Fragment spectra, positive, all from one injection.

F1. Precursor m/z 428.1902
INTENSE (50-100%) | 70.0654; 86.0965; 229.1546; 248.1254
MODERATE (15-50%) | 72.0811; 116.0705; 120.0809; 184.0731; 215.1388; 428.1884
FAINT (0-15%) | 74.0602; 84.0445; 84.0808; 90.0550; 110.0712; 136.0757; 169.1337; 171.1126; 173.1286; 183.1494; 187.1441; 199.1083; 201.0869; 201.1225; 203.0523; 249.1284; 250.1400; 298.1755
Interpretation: Mass differences fit C6H12O6 to 248.1254. Small ions: 120.0809 C8H10N+, 116.0705 C5H10NO2+, 90.0550 C3H8NO2+, 86.0965 C5H12N+, 84.0808 C5H10N+, 84.0445 C4H6NO+, 74.0602 C3H8NO+, 72.0811 C4H10N+, 70.0654 C4H8N+. Possible markers: 120.0809 (phenylalanine immonium), 70.0654 (proline immonium). Formula: undetermined. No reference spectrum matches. RT = 127 s

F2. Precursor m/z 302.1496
INTENSE (50-100%) | 86.0965 [C5H12N+]; 143.1178 [C7H15N2O+]; 159.0917 [C10H11N2+]; 285.1227 [C16H17N2O3+ (loss of NH3)]
MODERATE (15-50%) | 70.0654 [C4H8N+]; 114.0550 [C5H8NO2+]; 116.0706 [C5H10NO2+]; 132.0807 [C9H10N+]; 144.0808 [C10H10N+]; 170.0600 [C11H8NO+]
FAINT (0-15%) | 72.0812; 75.0556 [C2H7N2O+]; 125.0709; 130.0651 [C9H8N+]; 132.1018 [C6H14NO2+]; 144.1019 [C7H14NO2+]; 144.1204; 160.0954; 161.0596 [C10H9O2+]; 171.0633; 171.0765 [C7H11N2O3+]; 171.1127 [C8H15N2O2+]; 172.0757 [C11H10NO+]; 189.1236; 221.0811; 257.1281 [C15H17N2O2+ (loss of CH3NO)]; 286.1262; 302.1494 [C16H20N3O3+ (precursor)]
Interpretation: [M+H]+ of C16H19N3O3; probably trp-pro, NC(Cc1c[nH]c2ccccc12)C(=O)N1CCCC1C(=O)O or a near isomer. Likely class: Carboxylic acids and derivatives. RT = 127 s.
Chance of each structure for C16H19N3O3 [M+H]+: trp-pro, NC(Cc1c[nH]c2ccccc12)C(=O)N1CCCC1C(=O)O (0.80); something else (0.20)

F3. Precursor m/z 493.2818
INTENSE (50-100%) | 265.0855 [C17H13O3+]; 493.2808 [C28H37N4O4+ (precursor)]
MODERATE (15-50%) | 70.0655 [C4H8N+]; 98.0964 [C6H12N+]; 110.0713 [C5H8N3+]; 119.0491 [C8H7O+]; 155.1178 [C8H15N2O+]; 229.2022 [C11H25N4O+]; 251.0700 [C16H11O3+]
FAINT (0-15%) | 72.0811 [C4H10N+]; 84.0809 [C5H10N+]; 86.0965 [C5H12N+]; 100.0757 [C5H10NO+]; 112.1120 [C7H14N+]; 120.0573 [C8H8O+•]; 120.0806 [C8H10N+]; 129.1022 [C6H13N2O+]; 129.1385 [C7H17N2+]; 130.0862 [C6H12NO2+]; 147.1127 [C6H15N2O2+]; 193.1086 [C9H13N4O+]; 212.1756 [C11H22N3O+]; 214.1914 [C11H24N3O+]; 252.0737; 266.0891; 322.1431 [C20H20NO3+]; 450.2378 [C26H32N3O4+ (loss of C2H5N)]; 464.2545 [C27H34N3O4+ (loss of CH3N)]
Interpretation: Tentatively O=C1C2c3cc(ccc3OC2c2ccc(O)cc2)C2CC(O)=NCCCN1CCCCNCCCN2 or a related isomer (C28H36N4O4, [M+H]+). RT = 128 s.
Chance of each structure for C28H36N4O4 [M+H]+: O=C1C2c3cc(ccc3OC2c2ccc(O)cc2)C2CC(O)=NCCCN1CCCCNCCCN2 (0.35); O=C1CC2NCCCNCCCCN(CCCN1)C(=O)C=Cc1ccc(O)c(c1)Oc1ccc2cc1 (0.12); O=C1CC2NCCCNCCCCN(CCCN1)C(=O)C1c3c(cccc32)OC1c1ccc(O)cc1 (0.11); O=C1CC2NCCCCNCCCN(CCCN1)C(=O)C1c3cc2ccc3OC1c1ccc(O)cc1 (0.06); something else (0.36)

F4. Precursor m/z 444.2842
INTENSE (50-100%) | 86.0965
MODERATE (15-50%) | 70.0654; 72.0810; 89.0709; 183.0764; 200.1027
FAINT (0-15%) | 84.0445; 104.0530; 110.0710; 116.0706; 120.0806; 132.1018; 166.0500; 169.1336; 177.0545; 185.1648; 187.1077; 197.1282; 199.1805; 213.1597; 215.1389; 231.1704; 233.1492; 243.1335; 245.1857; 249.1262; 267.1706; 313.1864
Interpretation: Small ions: 120.0806 C8H10N+, 116.0706 C5H10NO2+, 89.0709 C3H9N2O+, 86.0965 C5H12N+, 72.0810 C4H10N+, 70.0654 C4H8N+. Possible markers: 86.0965 (leucine or isoleucine immonium), 70.0654 (proline immonium). Tentative formulas, best first: C25H38N3O4+ (score 0.16, explains 100%). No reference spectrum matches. RT = 129 s

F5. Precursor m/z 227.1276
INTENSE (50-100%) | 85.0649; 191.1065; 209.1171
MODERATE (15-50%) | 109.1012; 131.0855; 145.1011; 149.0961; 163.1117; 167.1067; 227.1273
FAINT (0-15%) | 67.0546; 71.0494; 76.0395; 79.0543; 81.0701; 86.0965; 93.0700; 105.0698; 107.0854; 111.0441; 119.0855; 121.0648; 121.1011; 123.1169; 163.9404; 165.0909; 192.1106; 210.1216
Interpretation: Mass differences fit H2O to 209.1171, 2 H2O to 191.1065, C2H4O2 to 167.1067, CH2O2 + H2O to 163.1117. Small ions: 123.1169 C9H15+, 121.1011 C9H13+, 119.0855 C9H11+, 109.1012 C8H13+, 107.0854 C8H11+, 105.0698 C8H9+, 93.0700 C7H9+, 86.0965 C5H12N+, 81.0701 C6H9+, 79.0543 C6H7+, 76.0395 C2H6NO2+, 67.0546 C5H7+. Formula: undetermined. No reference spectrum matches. RT = 129 s

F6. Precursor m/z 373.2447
INTENSE (50-100%) | 86.0965 [C5H12N+]
MODERATE (15-50%) | 70.0654 [C4H8N+]; 132.1019 [C6H14NO2+]; 196.1443 [C10H18N3O+]; 197.1286 [C10H17N2O2+]
FAINT (0-15%) | 72.0810 [C4H10N+]; 74.0604; 83.0605 [C4H7N2+]; 84.0446 [C4H6NO+]; 84.0808 [C5H10N+]; 87.1001; 101.0708 [C4H9N2O+]; 102.0551 [C4H8NO2+]; 110.0712 [C5H8N3+]; 116.0705 [C5H10NO2+]; 120.0807 [C8H10N+]; 129.0658 [C5H9N2O2+]; 141.0658 [C6H9N2O2+]; 143.1181; 214.1552 [C10H20N3O2+]; 215.1394 [C10H19N2O3+]; 224.1389 [C11H18N3O2+]; 225.1231 [C11H17N2O3+]; 242.1502 [C11H20N3O3+]; 355.2335 [C17H31N4O4+ (loss of H2O)]; 356.2352
Interpretation: Tentatively Gln-Leu-Ile, CCC(C)C(NC(=O)C(CC(C)C)NC(=O)C(N)CCC(N)=O)C(=O)O or a related isomer (C17H32N4O5, [M+H]+). RT = 129 s

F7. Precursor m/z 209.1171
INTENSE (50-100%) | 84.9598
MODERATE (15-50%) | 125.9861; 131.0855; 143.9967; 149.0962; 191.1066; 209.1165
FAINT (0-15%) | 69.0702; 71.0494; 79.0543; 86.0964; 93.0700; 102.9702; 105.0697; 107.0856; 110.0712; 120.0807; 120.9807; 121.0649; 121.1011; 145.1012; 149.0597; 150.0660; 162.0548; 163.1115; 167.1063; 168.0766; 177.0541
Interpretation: Ion formula C12H17O3+; adduct and structure open. Some main peaks are unassigned, so the spectrum may be mixed. RT = 130 s

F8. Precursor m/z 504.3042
INTENSE (50-100%) | 86.0965 [C5H12N+]
MODERATE (15-50%) | 70.0655 [C4H8N+]; 72.0811 [C4H10N+]; 74.0603 [C3H8NO+]; 110.0713; 120.0808 [C8H10N+]; 215.1393; 219.1339; 285.1331
FAINT (0-15%) | 84.0445 [C4H6NO+]; 84.0809 [C5H10N+]; 87.0998; 99.0556; 116.0705 [C5H10NO2+]; 132.0805 [C9H10N+]; 136.0754 [C8H10NO+]; 155.0815; 159.0916; 162.0549 [C9H8NO2+]; 173.0924; 173.1276; 187.0868; 187.1443; 201.1239; 243.1342; 257.1393; 268.1649; 387.2269
Interpretation: Best ion formula, uncertain: C23H48NNaO7P+. This spectrum alone may not be enough to confirm it. RT = 130 s

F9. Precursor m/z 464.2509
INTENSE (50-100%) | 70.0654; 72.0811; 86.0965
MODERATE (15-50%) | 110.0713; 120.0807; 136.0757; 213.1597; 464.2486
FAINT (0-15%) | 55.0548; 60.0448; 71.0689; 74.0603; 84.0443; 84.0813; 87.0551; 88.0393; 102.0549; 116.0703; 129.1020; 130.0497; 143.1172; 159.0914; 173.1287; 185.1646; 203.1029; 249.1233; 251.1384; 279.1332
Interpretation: Small ions: 120.0807 C8H10N+, 116.0703 C5H10NO2+, 86.0965 C5H12N+, 84.0813 C5H10N+, 74.0603 C3H8NO+, 72.0811 C4H10N+, 70.0654 C4H8N+. Possible markers: 120.0807 (phenylalanine immonium), 86.0965 (leucine or isoleucine immonium), 70.0654 (proline immonium). Formula: undetermined. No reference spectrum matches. RT = 131 s

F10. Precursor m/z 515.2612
INTENSE (50-100%) | 70.0654 [C4H8N+]; 86.0965 [C5H12N+]; 515.2624 [C28H36N4NaO4+ (precursor)]
MODERATE (15-50%) | 72.0811 [C4H10N+]; 270.1810
FAINT (0-15%) | 74.0602 [C3H8NO+]; 84.0444 [C4H6NO+]; 84.0809 [C5H10N+]; 87.0553 [C3H7N2O+]; 90.0549 [C3H8NO2+]; 110.0711 [C5H8N3+]; 116.0707 [C5H10NO2+]; 120.0807 [C8H10N+]; 127.0864 [C6H11N2O+]; 129.0658 [C5H9N2O2+]; 129.1021 [C6H13N2O+]; 133.0605 [C4H9N2O3+]; 136.0756 [C8H10NO+]; 143.0812 [C6H11N2O2+]; 155.0812 [C7H11N2O2+]; 157.0971 [C7H13N2O2+]; 162.0551 [C9H8NO2+]; 171.0761; 188.1031 [C7H14N3O3+]; 199.1797; 215.1390 [C10H19N2O3+]; 229.1541 [C11H21N2O3+]; 246.1449
Interpretation: Ion C28H36N4NaO4+, likely [M+Na]+ of C28H36N4O4; structure open. Another ion of the same compound would help confirm this. RT = 131 s

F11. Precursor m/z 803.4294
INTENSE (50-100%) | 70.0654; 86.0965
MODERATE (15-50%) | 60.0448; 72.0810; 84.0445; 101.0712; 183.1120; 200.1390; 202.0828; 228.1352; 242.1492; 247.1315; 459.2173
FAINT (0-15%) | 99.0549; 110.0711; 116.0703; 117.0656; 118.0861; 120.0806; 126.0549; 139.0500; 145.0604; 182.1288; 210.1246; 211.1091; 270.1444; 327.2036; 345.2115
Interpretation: Small ions: 145.0604 C5H9N2O3+, 139.0500 C6H7N2O2+, 120.0806 C8H10N+, 118.0861 C5H12NO2+, 117.0656 C4H9N2O2+, 116.0703 C5H10NO2+, 101.0712 C4H9N2O+, 99.0549 C4H7N2O+, 86.0965 C5H12N+, 84.0445 C4H6NO+, 72.0810 C4H10N+, 70.0654 C4H8N+, 60.0448 C2H6NO+. Possible markers: 86.0965 (leucine or isoleucine immonium), 84.0445 (glutamate or glutamine fragment), 70.0654 (proline immonium). Formula: undetermined. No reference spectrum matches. RT = 133 s

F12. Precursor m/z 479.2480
INTENSE (50-100%) | 86.0965 [C5H12N+]; 120.0807 [C8H10N+]; 201.0868 [C8H13N2O4+]; 233.1648 [C14H21N2O+]
MODERATE (15-50%) | 70.0654 [C4H8N+]; 200.1393 [C9H18N3O2+]; 261.1595 [C15H21N2O2+]
FAINT (0-15%) | 72.0811 [C4H10N+]; 84.0446 [C4H6NO+]; 90.0550 [C3H8NO2+]; 102.0551 [C4H8NO2+]; 110.0714 [C5H8N3+]; 116.0707 [C5H10NO2+]; 121.0842; 136.0756 [C8H10NO+]; 141.1025; 155.0818 [C7H11N2O2+]; 155.1178 [C8H15N2O+]; 183.1125 [C9H15N2O2+]; 202.0898; 219.0972 [C8H15N2O5+]; 228.1343 [C10H18N3O3+]; 229.1546 [C11H21N2O3+]; 234.1676; 249.1235 [C13H17N2O3+]; 253.1174 [C12H17N2O4+]; 277.1181 [C14H17N2O4+]; 390.2029 [C20H28N3O5+ (loss of C3H7NO2)]
Interpretation: Tentatively Glu-Leu-Phe-Ala, CC(C)CC(NC(=O)C(N)CCC(=O)O)C(=O)NC(Cc1ccccc1)C(=O)NC(C)C(=O)O or a related isomer (C23H34N4O7, [M+H]+). RT = 133 s

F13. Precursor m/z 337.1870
INTENSE (50-100%) | 120.0807 [C8H10N+]; 207.0652 [C11H11O4+]; 337.1874 [C16H25N4O4+ (precursor)]
MODERATE (15-50%) | 70.0654 [C4H8N+]; 86.0965 [C5H12N+]; 114.1026 [C5H12N3+]; 116.0706 [C5H10NO2+]; 130.0499 [C5H8NO3+]; 175.0388 [C10H7O3+]; 191.1177 [C11H15N2O+]; 225.1205
FAINT (0-15%) | 56.0500 [C3H6N+]; 72.0811 [C4H10N+]; 84.0445 [C4H6NO+]; 104.0527; 110.0710 [C5H8N3+]; 115.0868 [C5H11N2O+]; 121.0842; 130.0652 [C9H8N+]; 144.1018 [C7H14NO2+]; 146.0598 [C9H8NO+]; 166.0860 [C9H12NO2+]; 186.0917 [C12H12NO+]; 188.0709 [C11H10NO2+]; 208.0431; 208.0682; 219.1125 [C12H15N2O2+]; 320.1605 [C16H22N3O4+ (loss of NH3)]
Interpretation: [M+H]+ of C16H24N4O4; probably Sinapoylagmatine, COc1cc(C=CC(=O)NCCCCN=C(N)N)cc(OC)c1O or a near isomer. RT = 133 s.
Chance of each structure for C16H24N4O4 [M+H]+: Sinapoylagmatine, COc1cc(C=CC(=O)NCCCCN=C(N)N)cc(OC)c1O (0.20); something else (0.80)

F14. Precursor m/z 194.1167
INTENSE (50-100%) | 194.1173 [C11H16NO2+ (precursor)]
MODERATE (15-50%) | 135.0439 [C8H7O2+ (loss of C3H9N)]; 177.0546
FAINT (0-15%) | 58.0656 [C3H8N+]; 59.0496 [C3H7O+]; 87.0441; 89.0596; 91.0541 [C7H7+]; 93.0700 [C7H9+]; 105.0698 [C8H9+ (loss of C3H7NO2)]; 107.0490 [C7H7O+ (loss of C4H9NO)]; 107.0856 [C8H11+ (loss of C3H5NO2)]; 117.0330; 131.0854 [C10H11+ (loss of CH5NO2)]; 133.0644 [C9H9O+ (loss of C2H7NO)]; 133.1009 [C10H13+ (loss of CH3NO2)]; 135.1169 [C10H15+ (loss of CHNO2)]; 136.0478; 138.0657; 145.0284; 147.1165; 149.0596 [C9H9O2+ (loss of C2H7N)]; 149.0962; 153.0544; 161.0594; 163.0390; 170.9730; 177.0904
Interpretation: Best ion formula, uncertain: C11H16NO2+. RT = 134 s.
Chance of each structure for C11H16NO2 [M]+: (4-carboxyphenyl)methyl-trimethylazanium, C[N+](C)(C)Cc1ccc(C(=O)O)cc1 (0.16); something else (0.84)

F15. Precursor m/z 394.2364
INTENSE (50-100%) | 136.0757 [C8H10NO+]
MODERATE (15-50%) | 86.0965 [C5H12N+]; 120.0807 [C8H10N+]; 249.1596 [C14H21N2O2+]
FAINT (0-15%) | 70.0655 [C4H8N+]; 72.0811 [C4H10N+]; 87.0998; 102.0549; 118.0862; 121.0840; 137.0792; 229.1182; 231.1703 [C11H23N2O3+]; 235.1435; 249.1232 [C13H17N2O3+]; 250.1629; 277.1182; 277.1542 [C15H21N2O3+]; 278.1576; 281.1492; 282.1414
Interpretation: Ion C20H32N3O5+, likely [M+H]+ of C20H31N3O5; structure open. RT = 134 s.
Chance of each structure for C20H31N3O5 [M+H]+: Tyr-Val-Leu, CC(C)CC(NC(=O)C(NC(=O)C(N)Cc1ccc(O)cc1)C(C)C)C(=O)O (0.07); Val-Tyr-Ile, CCC(C)C(NC(=O)C(Cc1ccc(O)cc1)NC(=O)C(N)C(C)C)C(=O)O (0.03); something else (0.90)

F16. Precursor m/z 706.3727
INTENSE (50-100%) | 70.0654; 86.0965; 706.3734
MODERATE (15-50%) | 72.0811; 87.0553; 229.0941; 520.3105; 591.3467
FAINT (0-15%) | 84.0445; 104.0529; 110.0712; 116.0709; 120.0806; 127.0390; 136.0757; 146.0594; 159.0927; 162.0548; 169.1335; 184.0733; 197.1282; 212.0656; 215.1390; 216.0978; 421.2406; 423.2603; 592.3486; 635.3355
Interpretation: Small ions: 120.0806 C8H10N+, 116.0709 C5H10NO2+, 87.0553 C3H7N2O+, 86.0965 C5H12N+, 84.0445 C4H6NO+, 72.0811 C4H10N+, 70.0654 C4H8N+. Possible markers: 70.0654 (proline immonium). Formula: undetermined. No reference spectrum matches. RT = 135 s

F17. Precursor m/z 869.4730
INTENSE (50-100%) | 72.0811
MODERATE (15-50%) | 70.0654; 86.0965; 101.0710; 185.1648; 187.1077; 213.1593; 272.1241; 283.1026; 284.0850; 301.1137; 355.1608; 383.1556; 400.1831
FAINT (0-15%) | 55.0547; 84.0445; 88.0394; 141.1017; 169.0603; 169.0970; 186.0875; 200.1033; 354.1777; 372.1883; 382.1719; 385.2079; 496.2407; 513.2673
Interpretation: Small ions: 169.0603 C7H9N2O3+, 101.0710 C4H9N2O+, 88.0394 C3H6NO2+, 86.0965 C5H12N+, 84.0445 C4H6NO+, 72.0811 C4H10N+, 70.0654 C4H8N+, 55.0547 C4H7+. Possible markers: 86.0965 (leucine or isoleucine immonium), 70.0654 (proline immonium). Formula: undetermined. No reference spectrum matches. RT = 136 s

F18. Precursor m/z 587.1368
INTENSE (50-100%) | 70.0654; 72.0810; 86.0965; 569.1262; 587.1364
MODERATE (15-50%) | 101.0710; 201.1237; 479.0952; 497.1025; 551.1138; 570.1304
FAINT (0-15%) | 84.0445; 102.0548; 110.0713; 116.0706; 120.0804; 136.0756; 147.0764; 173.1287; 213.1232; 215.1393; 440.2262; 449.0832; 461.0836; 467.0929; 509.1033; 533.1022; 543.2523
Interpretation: Mass differences fit H2O to 569.1262, 2 H2O to 551.1138. Small ions: 120.0804 C8H10N+, 116.0706 C5H10NO2+, 102.0548 C4H8NO2+, 101.0710 C4H9N2O+, 86.0965 C5H12N+, 84.0445 C4H6NO+, 72.0810 C4H10N+, 70.0654 C4H8N+. Possible markers: 86.0965 (leucine or isoleucine immonium), 70.0654 (proline immonium). Tentative formulas, best first: C23H27N2O16+ (score 0.29, explains 93%). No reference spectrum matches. RT = 136 s

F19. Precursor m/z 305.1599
INTENSE (50-100%) | 70.0654 [C4H8N+]; 112.0869 [C5H10N3+]
FAINT (0-15%) | 71.0687; 72.0811 [C4H10N+]; 86.0965 [C5H12N+]; 113.0904; 177.0545; 305.1602 [C15H21N4O3+ (precursor)]
Interpretation: Best ion formula, uncertain: C15H21N4O3+. RT = 136 s.
Chance of each structure for C15H20N4O3 [M+H]+: COc1cc(C=CC(=O)NC2CCCN2C(=N)N)ccc1O (in silico) (0.13); something else (0.87)

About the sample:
Organism: Mus musculus
MS platform: Q Exactive
This injection: strain: C57BL/6N; method: C18 UHPLC, Q Exactive, positive mode; material: feces
Data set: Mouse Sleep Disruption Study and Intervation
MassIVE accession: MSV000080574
